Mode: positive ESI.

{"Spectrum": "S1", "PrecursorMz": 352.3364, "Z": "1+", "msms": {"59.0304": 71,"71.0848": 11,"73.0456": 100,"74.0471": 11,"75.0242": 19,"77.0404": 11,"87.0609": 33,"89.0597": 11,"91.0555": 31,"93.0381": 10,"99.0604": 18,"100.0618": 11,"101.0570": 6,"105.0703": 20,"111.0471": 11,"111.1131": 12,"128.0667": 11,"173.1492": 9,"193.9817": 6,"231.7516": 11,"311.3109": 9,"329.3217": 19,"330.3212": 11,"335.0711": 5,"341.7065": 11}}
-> Low-mass fragments fit 89.0597 C4H9O2+, 71.0848 C5H11+. No formula scored well. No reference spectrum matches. Elutes at 381 s.

{"Spectrum": "S2", "PrecursorMz": 114.0902, "Z": "1+", "msms": {"53.0389": [28, "C4H5+ loss of C2H7NO"],"55.0164": [29, "C3H3O+ loss of C3H9N"],"55.0543": [60, "C4H7+ loss of C2H5NO"],"55.9321": 11,"56.9394": 29,"58.0628": 14,"60.9877": 28,"61.0179": 3,"69.0681": 57,"72.0781": 21,"72.9355": 63,"79.0531": [85, "C6H7+ loss of H2O + NH3"],"79.1048": 4,"81.0571": 29,"86.0554": 4,"89.0364": 18,"96.0789": [56, "C6H10N+ loss of H2O"],"96.1194": 5,"114.0898": [100, "precursor"]}}
-> Likely formula C6H11NO ([M+H]+, ion C6H12NO+). (p = 0.79). Elutes at 380 s.
Possible structures (probability): Caprolactam, OC1=NCCCCC1 as [M+H]+ (33%) | Aminocaproic acid, NCCCCCC(=O)O as [M+H-H2O]+ (4%) | not listed (63%)

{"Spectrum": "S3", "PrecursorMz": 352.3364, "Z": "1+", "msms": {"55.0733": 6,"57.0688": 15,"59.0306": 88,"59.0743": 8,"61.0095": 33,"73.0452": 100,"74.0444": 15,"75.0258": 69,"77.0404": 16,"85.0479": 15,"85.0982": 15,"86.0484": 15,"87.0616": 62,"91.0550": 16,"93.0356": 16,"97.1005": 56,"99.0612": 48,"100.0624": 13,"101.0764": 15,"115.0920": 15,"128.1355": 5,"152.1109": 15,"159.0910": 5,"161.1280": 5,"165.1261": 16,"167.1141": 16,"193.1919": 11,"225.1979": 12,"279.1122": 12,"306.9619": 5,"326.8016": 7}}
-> Low-mass fragments fit 97.1005 C7H13+, 57.0688 C4H9+. No formula scored well. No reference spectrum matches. Elutes at 387 s.

{"Spectrum": "S4", "PrecursorMz": 176.0685, "Z": "1+", "msms": {"52.0286": 6,"56.9407": 7,"56.9632": 9,"65.0362": 7,"66.0402": 7,"71.0618": 8,"78.0458": [16, "C6H6+•"],"79.0398": 23,"79.0508": 33,"79.0888": 5,"90.9457": 7,"104.0491": [70, "C7H6N+ loss of C3H4O2"],"104.0920": 5,"105.0339": 15,"105.0529": 17,"111.0317": 8,"115.0547": 8,"116.0493": [15, "C8H6N+ loss of C2H4O2"],"120.0415": 8,"132.0419": 47,"133.0503": [100, "C8H7NO+•"],"133.0838": 4,"133.1001": 4,"134.0545": 7}}
-> Likely formula C10H9NO2 ([M+H]+, ion C10H10NO2+). This scan alone may not settle the call. (p = 0.86). Elutes at 384 s.

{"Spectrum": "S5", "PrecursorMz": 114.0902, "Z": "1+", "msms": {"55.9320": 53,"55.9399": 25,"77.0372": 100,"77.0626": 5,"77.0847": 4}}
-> Ion formula probably C6H12NO+. Some main peaks are unassigned, so the spectrum may be mixed. Elutes at 386 s.

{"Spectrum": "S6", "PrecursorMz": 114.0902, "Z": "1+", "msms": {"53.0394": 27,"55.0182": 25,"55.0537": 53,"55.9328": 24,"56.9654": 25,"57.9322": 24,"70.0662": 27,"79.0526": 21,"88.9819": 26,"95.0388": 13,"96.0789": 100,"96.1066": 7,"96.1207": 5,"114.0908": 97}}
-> The ion is C6H12NO+. This scan alone may not settle the call. Elutes at 375 s.

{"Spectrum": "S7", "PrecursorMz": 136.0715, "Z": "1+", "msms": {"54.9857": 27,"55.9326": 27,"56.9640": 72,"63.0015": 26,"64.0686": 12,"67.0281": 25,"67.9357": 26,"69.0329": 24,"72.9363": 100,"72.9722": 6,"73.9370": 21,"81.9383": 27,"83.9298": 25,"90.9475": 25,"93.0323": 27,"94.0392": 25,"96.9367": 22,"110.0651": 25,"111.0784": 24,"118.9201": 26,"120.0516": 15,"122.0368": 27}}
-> Ion formula probably C6H11NNaO+. Another ion of the same compound would help confirm this. Some main peaks are unassigned, so the spectrum may be mixed. Elutes at 377 s.

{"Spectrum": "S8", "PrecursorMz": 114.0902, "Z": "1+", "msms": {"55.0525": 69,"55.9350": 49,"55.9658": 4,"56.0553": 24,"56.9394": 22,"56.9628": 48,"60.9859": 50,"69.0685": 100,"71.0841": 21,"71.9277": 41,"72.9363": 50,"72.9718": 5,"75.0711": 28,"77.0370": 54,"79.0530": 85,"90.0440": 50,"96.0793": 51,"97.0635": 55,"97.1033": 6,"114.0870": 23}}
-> Likely formula C6H11NO ([M+H]+, ion C6H12NO+). Some main peaks are unassigned, so the spectrum may be mixed. Elutes at 386 s.

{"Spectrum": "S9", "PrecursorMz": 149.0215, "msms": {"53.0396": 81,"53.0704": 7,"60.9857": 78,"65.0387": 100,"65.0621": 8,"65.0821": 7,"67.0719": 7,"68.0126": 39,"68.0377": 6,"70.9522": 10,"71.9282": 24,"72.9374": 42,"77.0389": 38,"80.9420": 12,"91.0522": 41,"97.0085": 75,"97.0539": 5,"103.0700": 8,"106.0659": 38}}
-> Ion formula probably C8H5O3+. This scan alone may not settle the call. Elutes at 373 s.

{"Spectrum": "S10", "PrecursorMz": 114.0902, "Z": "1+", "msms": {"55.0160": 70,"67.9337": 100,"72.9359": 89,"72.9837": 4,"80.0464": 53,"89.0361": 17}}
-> Ion formula probably C6H12NO+. Some main peaks are unassigned, so the spectrum may be mixed. Elutes at 380 s.

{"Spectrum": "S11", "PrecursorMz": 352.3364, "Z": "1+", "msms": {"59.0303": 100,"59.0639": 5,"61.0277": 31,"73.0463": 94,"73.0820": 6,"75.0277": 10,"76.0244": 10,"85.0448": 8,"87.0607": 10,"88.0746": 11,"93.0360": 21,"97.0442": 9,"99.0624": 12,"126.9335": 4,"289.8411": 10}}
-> Low-mass fragments fit 88.0746 C4H10NO+, 61.0277 C2H5O2+. No formula scored well. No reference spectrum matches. Elutes at 382 s.

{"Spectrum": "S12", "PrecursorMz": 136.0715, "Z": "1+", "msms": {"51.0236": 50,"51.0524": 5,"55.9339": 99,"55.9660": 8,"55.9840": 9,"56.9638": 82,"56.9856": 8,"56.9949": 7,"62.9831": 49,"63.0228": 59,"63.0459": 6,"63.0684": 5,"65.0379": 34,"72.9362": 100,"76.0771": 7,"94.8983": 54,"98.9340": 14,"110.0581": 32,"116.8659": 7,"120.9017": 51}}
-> Ion formula probably C6H11NNaO+. Another ion of the same compound would help confirm this. Some main peaks are unassigned, so the spectrum may be mixed. Elutes at 378 s.

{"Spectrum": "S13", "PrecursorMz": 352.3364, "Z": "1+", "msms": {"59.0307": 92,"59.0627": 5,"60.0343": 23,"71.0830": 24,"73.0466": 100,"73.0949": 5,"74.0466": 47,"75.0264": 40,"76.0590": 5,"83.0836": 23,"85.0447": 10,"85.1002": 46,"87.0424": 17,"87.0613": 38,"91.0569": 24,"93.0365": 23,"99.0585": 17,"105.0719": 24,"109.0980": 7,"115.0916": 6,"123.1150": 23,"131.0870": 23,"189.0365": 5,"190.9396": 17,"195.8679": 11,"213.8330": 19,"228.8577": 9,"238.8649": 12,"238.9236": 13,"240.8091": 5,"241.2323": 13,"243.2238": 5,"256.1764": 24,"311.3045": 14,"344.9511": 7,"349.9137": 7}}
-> Low-mass fragments fit 87.0424 C4H7O2+, 85.1002 C6H13+. No formula scored well. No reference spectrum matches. Elutes at 375 s.

{"Spectrum": "S14", "PrecursorMz": 176.0685, "Z": "1+", "msms": {"55.9326": 6,"56.9408": 7,"56.9646": 6,"65.0388": [6, "C5H5+"],"67.9346": 7,"72.9367": 7,"91.0536": [7, "C7H7+ loss of C3H3NO2"],"92.0578": 6,"103.0523": [6, "C8H7+ loss of C2H3NO2"],"104.0460": 4,"105.0305": 6,"112.9648": 6,"115.0219": 6,"120.0445": 6,"120.9763": 6,"121.0821": 8,"130.0605": 6,"133.0510": [87, "C8H7NO+•"],"135.0580": 6,"136.0841": 6,"147.0427": [6, "C9H7O2+ loss of CH3N"],"152.9025": 6,"161.0460": [100, "C9H7NO2+•"],"161.0994": 5,"162.0503": 18,"166.9904": 6,"168.9220": 4,"176.0699": [57, "precursor"]}}
-> Likely formula C10H9NO2 ([M+H]+, ion C10H10NO2+). (p = 0.86). Elutes at 383 s.

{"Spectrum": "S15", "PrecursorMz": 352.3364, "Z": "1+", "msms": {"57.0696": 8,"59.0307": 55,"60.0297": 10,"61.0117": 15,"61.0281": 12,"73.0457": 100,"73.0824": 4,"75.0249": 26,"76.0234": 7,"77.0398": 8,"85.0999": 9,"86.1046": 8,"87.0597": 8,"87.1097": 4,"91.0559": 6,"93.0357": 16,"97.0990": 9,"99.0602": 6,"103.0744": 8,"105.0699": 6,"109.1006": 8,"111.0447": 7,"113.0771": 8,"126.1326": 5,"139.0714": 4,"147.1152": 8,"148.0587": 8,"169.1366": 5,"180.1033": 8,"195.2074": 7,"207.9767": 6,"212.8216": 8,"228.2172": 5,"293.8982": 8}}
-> Low-mass fragments fit 147.1152 C11H15+, 109.1006 C8H13+, 105.0699 C8H9+, 85.0999 C6H13+, 61.0281 C2H5O2+, 57.0696 C4H9+. No formula scored well. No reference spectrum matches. Elutes at 369 s.

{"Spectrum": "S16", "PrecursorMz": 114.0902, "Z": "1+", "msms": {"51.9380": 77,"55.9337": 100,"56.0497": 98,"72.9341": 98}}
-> Reads as inorganic or metal-containing ion. (p = 0.80). Elutes at 375 s.

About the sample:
Species: Brachypodium distachyon
Mass spectrometer: 6520 Quadrupole Time-of-Flight LC/MS
Study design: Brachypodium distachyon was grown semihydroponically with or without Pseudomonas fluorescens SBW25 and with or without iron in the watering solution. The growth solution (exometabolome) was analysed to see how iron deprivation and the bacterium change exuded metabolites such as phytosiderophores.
Strain: Bd21 and SBW25
Material: plant growth solution
Dataset: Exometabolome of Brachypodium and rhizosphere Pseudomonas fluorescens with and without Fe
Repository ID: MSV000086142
